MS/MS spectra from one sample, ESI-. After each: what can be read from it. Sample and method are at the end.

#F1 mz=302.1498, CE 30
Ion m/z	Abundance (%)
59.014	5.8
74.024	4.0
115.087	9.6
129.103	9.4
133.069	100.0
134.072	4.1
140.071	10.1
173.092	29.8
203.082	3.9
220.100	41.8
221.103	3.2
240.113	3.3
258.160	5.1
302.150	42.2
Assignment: Ion formula C16H20N3O3-; adduct and structure open. The spectrum may be mixed. Elutes at 2.3 min.

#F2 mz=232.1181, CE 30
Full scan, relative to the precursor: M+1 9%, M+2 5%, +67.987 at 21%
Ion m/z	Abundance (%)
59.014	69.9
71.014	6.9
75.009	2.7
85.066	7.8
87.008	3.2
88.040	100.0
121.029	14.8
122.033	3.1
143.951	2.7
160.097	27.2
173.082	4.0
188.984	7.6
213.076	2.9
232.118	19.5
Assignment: Main product ions: 88.040 C3H6NO2-, 59.014 C2H3O2-. C10H18NO5-; most likely C10H19NO5 as [M-H]-. No structure assigned. Estimated probability 0.96. Elutes at 2.3 min.
Possible structures for C10H19NO5 [M-H]- (probability): CC(C)(CCO)C(O)C(=O)NCCC(=O)O (0.24); CC(O)C(C)(C)C(O)C(=O)NCCC(=O)O (0.05); CCC(C)(CO)C(O)C(=O)NCCC(=O)O (in silico) (0.05); none of these (0.66)

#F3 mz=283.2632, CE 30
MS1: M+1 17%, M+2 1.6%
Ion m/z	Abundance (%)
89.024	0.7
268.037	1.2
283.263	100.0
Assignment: Ion formula C18H35O2-; adduct and structure open. This scan alone may not settle the call. Elutes at 1.3 min.

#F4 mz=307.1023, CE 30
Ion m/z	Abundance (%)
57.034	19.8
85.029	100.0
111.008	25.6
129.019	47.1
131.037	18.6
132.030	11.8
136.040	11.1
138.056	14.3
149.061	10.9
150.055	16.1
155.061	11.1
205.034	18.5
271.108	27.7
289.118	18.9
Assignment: Fragment formulas: 205.034 C7H9O7-, 149.061 C9H9O2-, 129.019 C5H5O4-, 111.008 C5H3O3-, 85.029 C4H5O2-, 57.034 C3H5O-. C12H19O9-; most likely C12H20O9 as [M-H]-. No structure assigned. Estimated probability 0.84. The spectrum may be mixed. Elutes at 2.4 min.

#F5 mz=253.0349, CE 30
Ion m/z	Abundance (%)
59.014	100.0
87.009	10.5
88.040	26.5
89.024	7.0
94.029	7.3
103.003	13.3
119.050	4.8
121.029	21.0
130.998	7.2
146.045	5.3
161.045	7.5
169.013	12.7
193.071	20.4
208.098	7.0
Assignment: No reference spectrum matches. Candidate ion formulas, none certain: C11H9O7- 0.17. Fragments with one fitting formula: 103.003 C3H3O4-, 94.029 C5H4NO-, 88.040 C3H6NO2-, 87.009 C3H3O3-, 59.014 C2H3O2-. The spectrum may be mixed. Elutes at 1.5 min.

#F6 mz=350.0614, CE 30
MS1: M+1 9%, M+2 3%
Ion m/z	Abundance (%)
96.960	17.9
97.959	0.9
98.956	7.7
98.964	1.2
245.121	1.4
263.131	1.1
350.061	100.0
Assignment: Reads as inorganic or metal-containing ion. Estimated probability 0.65. Elutes at 2.9 min.

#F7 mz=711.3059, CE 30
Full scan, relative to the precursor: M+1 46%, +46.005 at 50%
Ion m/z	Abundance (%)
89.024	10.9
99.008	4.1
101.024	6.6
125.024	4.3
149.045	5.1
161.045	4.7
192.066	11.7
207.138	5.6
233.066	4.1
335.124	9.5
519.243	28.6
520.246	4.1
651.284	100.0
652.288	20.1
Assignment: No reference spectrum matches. Candidate ion formulas, none certain: C32H47N4O14- 0.22. Losses from the precursor: C2H4O2 to 651.284. Fragments with one fitting formula: 149.045 C5H9O5-, 101.024 C4H5O3-, 89.024 C3H5O3-. Elutes at 2.7 min.

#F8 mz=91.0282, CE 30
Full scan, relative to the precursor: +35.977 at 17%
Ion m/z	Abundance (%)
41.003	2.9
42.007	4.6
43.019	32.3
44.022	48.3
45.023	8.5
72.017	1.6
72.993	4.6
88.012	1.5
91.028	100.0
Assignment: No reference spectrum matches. No formula scored well. Fragments with one fitting formula: 43.019 C2H3O-. Elutes at 1.5 min.

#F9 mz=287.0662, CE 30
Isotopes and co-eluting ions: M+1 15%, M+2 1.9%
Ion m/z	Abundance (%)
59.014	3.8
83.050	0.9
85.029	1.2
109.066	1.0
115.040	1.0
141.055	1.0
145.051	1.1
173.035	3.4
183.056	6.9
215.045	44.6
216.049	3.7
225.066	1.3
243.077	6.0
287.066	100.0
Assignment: Tentative composition C14H11N2O5-. Estimated probability 0.77. Elutes at 2.7 min.

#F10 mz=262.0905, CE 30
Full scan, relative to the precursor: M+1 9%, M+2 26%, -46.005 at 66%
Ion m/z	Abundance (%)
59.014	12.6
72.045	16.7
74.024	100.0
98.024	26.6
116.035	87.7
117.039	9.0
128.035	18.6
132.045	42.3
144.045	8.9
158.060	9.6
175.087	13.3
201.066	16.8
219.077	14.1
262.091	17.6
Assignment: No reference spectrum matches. No formula scored well. Fragments with one fitting formula: 98.024 C4H4NO2-, 74.024 C2H4NO2-, 72.045 C3H6NO-, 59.014 C2H3O2-. Possible markers: 74.024 (glycinate). Elutes at 2.3 min.

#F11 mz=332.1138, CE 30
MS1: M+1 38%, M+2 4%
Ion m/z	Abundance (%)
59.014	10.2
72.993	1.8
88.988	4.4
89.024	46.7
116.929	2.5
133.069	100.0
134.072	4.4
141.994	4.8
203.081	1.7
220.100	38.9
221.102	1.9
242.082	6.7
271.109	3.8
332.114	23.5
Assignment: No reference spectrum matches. No formula scored well. Fragments with one fitting formula: 89.024 C3H5O3-, 59.014 C2H3O2-. Possible markers: 89.024 (lactate). Elutes at 2.3 min.

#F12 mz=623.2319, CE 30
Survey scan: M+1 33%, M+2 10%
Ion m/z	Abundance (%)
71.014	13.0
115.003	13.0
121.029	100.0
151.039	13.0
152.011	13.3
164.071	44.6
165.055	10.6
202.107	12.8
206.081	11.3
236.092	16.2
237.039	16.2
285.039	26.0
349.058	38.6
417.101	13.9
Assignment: Tentative composition C30H39O14-. Estimated probability 0.64. Elutes at 2.9 min.

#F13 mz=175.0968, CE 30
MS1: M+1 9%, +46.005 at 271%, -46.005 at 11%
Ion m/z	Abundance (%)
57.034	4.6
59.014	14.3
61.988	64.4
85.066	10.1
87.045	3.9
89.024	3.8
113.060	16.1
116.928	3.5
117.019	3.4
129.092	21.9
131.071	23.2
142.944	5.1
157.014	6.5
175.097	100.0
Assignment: Main product ions: 131.071 C6H11O3-, 129.092 C7H13O2-. Ion formula C8H15O4-; adduct and structure open. Estimated probability 0.99. Elutes at 2.3 min.

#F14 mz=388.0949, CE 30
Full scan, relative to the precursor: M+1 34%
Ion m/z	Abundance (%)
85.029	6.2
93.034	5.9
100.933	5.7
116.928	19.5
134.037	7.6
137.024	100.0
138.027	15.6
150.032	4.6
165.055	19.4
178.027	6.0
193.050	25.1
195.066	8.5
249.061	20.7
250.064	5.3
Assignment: C16H19O11-; most likely C16H20O11 as [M-H]-. No structure assigned. Likely class: Organooxygen compounds. What was isolated is the M+1 isotope of that ion. Estimated probability 0.89. Elutes at 3.0 min.

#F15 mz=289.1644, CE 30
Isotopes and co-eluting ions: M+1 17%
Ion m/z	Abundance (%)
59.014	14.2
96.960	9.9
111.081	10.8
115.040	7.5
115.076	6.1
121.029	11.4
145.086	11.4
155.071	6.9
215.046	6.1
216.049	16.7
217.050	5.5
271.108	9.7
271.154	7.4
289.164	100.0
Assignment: Ion formula C14H25O6-; adduct and structure open. Estimated probability 1.00. Elutes at 2.7 min.

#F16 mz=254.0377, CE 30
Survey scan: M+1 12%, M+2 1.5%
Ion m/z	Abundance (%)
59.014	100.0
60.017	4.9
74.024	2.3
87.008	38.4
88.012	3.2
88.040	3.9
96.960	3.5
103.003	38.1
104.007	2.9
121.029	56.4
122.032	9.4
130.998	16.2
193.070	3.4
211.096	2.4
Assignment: Tentatively Benzoyl meso-tartaric acid, O=C(OC(C(=O)O)C(O)C(=O)O)c1ccccc1 (C11H10O7, [M-H]-). Likely class: Benzene and substituted derivatives. What was isolated is the M+1 isotope of that ion. Estimated probability 0.61. Elutes at 2.3 min.

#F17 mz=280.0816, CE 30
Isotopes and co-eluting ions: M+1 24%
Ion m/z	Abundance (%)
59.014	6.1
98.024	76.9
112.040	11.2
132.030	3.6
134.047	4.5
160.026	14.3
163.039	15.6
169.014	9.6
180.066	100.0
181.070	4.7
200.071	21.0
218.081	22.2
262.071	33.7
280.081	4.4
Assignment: Fragment formulas: 180.066 C9H10NO3-, 98.024 C4H4NO2-. Tentatively O=C(O)CCC(=O)NC(Cc1ccc(O)cc1)C(=O)O or a related isomer (C13H15NO6, [M-H]-). Likely class: Carboxylic acids and derivatives. Estimated probability 0.53. Elutes at 1.6 min.
Possible structures for C13H15NO6 [M-H]- (probability): O=C(O)CCC(=O)NC(Cc1ccc(O)cc1)C(=O)O (0.42); none of these (0.58)

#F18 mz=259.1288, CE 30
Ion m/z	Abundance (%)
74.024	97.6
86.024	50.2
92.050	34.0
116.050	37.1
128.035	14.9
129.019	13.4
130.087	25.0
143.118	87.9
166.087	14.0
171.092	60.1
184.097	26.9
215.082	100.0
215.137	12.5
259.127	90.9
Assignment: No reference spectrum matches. No formula scored well. Fragments with one fitting formula: 171.092 C11H11N2-, 143.118 C7H15N2O-, 116.050 C8H6N-, 86.024 C3H4NO2-, 74.024 C2H4NO2-. Possible markers: 74.024 (glycinate). The spectrum may be mixed. Elutes at 2.7 min.

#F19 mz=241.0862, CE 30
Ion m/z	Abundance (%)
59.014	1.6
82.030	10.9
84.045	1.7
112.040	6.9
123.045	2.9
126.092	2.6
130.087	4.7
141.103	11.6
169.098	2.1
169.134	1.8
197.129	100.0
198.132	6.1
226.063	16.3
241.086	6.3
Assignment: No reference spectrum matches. No formula scored well. Fragments with one fitting formula: 82.030 C4H4NO-. The spectrum may be mixed. Elutes at 2.4 min.

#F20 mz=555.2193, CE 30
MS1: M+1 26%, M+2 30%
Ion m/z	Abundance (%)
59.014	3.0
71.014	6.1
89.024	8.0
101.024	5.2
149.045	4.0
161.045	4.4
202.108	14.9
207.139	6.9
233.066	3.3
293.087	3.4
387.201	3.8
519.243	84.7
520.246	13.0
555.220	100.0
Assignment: C24H40ClO12-; most likely C24H40O12 as [M+Cl]-. No structure assigned. This ion alone may not settle the call. Estimated probability 0.89. Elutes at 2.7 min.

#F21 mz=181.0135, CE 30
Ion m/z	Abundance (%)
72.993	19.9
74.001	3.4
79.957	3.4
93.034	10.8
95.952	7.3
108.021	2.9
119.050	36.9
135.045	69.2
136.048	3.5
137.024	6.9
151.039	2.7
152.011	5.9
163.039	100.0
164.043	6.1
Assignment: Fragment formulas: 137.024 C7H5O3-, 93.034 C6H5O-, 72.993 C2HO3-. Ion formula C8H5O5-; adduct and structure open. Much of the strong signal is not assigned to this ion. The spectrum may be mixed. Elutes at 1.1 min.

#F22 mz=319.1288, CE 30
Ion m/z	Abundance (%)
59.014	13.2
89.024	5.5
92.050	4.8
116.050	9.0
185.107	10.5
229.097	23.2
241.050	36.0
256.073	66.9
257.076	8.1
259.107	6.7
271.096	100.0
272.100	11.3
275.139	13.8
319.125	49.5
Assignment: Fragment formulas: 241.050 C14H9O4-, 229.097 C13H13N2O2-. C16H19N2O5-; most likely C16H20N2O5 as [M-H]-. No structure assigned. Estimated probability 0.78. The spectrum may be mixed. Elutes at 2.5 min.
Possible structures for C16H20N2O5 [M-H]- (probability): O=C(O)C1Cc2c([nH]c3ccccc23)C(CC(O)C(O)CO)N1 (in silico) (0.12); none of these (0.88)

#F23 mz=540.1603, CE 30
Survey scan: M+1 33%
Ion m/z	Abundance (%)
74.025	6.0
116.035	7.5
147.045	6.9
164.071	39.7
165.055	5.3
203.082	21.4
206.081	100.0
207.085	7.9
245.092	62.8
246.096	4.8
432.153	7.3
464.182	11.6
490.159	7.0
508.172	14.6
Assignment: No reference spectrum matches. No formula scored well. Fragments with one fitting formula: 116.035 C4H6NO3-, 74.025 C2H4NO2-. Elutes at 3.0 min.

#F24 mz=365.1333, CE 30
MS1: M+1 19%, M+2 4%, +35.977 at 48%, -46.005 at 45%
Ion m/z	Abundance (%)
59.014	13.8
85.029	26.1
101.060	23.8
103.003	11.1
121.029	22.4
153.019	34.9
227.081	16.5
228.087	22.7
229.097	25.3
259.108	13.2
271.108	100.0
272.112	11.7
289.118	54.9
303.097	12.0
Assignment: Tentative composition C17H21N2O7-. This ion alone may not settle the call. Estimated probability 0.74. Elutes at 2.5 min.

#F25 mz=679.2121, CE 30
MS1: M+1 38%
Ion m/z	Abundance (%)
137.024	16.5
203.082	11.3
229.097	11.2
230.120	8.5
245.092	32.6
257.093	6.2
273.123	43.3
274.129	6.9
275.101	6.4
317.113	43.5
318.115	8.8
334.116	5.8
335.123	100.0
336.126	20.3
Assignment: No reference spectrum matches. No formula scored well. Elutes at 3.0 min.

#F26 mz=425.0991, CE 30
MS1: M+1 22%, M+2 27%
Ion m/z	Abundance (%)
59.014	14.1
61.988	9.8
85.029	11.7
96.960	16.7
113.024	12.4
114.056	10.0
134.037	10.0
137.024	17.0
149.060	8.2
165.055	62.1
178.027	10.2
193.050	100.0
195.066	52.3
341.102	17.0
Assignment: Tentatively Erythro-guaiacylglycerol-, COc1cc(C(O)C(CO)Oc2ccc(C=CC(=O)O)cc2OC)ccc1O or a related isomer (C20H22O8, [M+Cl]-). Estimated probability 0.52. Elutes at 3.0 min.
Possible structures for C20H22O8 [M+Cl]- (probability): Erythro-guaiacylglycerol-, COc1cc(C(O)C(CO)Oc2ccc(C=CC(=O)O)cc2OC)ccc1O (0.40); none of these (0.60)

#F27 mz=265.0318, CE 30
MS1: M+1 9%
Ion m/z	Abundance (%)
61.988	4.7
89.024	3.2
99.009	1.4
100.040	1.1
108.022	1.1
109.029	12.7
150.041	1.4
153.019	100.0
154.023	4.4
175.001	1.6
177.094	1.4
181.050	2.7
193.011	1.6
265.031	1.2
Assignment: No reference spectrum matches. No formula scored well. Fragments with one fitting formula: 109.029 C6H5O2-. Elutes at 1.2 min.

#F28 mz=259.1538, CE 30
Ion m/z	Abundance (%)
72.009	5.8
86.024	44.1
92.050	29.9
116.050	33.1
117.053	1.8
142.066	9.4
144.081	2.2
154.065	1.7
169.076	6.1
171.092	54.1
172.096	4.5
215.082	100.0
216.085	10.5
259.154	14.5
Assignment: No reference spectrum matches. No formula scored well. Fragments with one fitting formula: 171.092 C11H11N2-, 142.066 C10H8N-, 92.050 C6H6N-. The spectrum may be mixed. Elutes at 2.6 min.

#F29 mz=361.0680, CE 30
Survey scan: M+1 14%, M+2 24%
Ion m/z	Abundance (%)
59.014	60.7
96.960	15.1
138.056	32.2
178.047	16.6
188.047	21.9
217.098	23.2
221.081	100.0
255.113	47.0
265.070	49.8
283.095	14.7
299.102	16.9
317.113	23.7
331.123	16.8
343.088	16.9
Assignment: C15H18ClO8-; most likely C15H18O8 as [M+Cl]-. No structure assigned. Elutes at 2.5 min.

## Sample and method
Organism or sample type: Medicago sativa (alfalfa silage)
Acquired on: Thermo Orbitrap Exploris 120
Study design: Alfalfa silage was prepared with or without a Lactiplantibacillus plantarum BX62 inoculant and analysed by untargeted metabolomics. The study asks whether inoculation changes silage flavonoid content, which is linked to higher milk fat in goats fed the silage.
Material: alfalfa silage
Method: negative mode
Treatment: Lactiplantibacillus plantarum BX62 inoculation
This injection: factor: BX62 inoculation; sample source: BX62 Silage
Study: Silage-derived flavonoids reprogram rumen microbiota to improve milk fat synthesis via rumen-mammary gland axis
